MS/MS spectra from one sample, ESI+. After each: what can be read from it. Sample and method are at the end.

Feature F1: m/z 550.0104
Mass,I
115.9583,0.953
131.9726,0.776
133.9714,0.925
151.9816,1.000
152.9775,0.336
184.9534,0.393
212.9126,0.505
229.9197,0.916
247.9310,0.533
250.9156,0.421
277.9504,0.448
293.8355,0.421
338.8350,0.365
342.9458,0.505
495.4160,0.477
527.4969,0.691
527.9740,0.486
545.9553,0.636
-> Likely inorganic or metal-containing ion. Retention 11.3 min.

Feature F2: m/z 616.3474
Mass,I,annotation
82.0665,0.096,
127.0816,0.114,
133.0868,0.123,C6H13O3+
133.9706,0.093,
187.1095,0.162,
206.9967,0.102,
220.0350,0.096,
220.1232,0.105,
225.0222,0.105,
242.1554,0.102,C16H20NO+
243.0249,0.272,
279.8946,0.120,
279.9549,0.105,
286.0697,1.000,C8H17NO8P+
317.0624,0.114,C9H18O10P+
486.1533,0.099,
549.9131,0.117,
598.3489,0.102,
-> C27H55NO12P+; most likely C27H54NO12P as [M+H]+. No structure assigned. This scan alone may not settle the call. Retention 11.5 min.

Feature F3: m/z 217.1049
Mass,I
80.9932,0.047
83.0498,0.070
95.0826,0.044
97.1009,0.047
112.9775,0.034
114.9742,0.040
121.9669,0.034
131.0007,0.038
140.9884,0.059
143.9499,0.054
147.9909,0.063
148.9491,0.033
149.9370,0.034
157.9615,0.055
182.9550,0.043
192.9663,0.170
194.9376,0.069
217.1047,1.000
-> Fragments with one fitting formula: 97.1009 C7H13+. Formula: undetermined. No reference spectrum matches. Retention 11.2 min.

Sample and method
Organism or sample type: Homo sapiens
Mass spectrometer: maXis
Study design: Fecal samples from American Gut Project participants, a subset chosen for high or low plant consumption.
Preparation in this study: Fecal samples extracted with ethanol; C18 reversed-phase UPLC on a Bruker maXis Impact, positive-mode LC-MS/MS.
Extract: ethanol
Method: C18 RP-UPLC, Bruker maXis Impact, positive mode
Material: feces
Data set: AGP high/low plant consumption subset
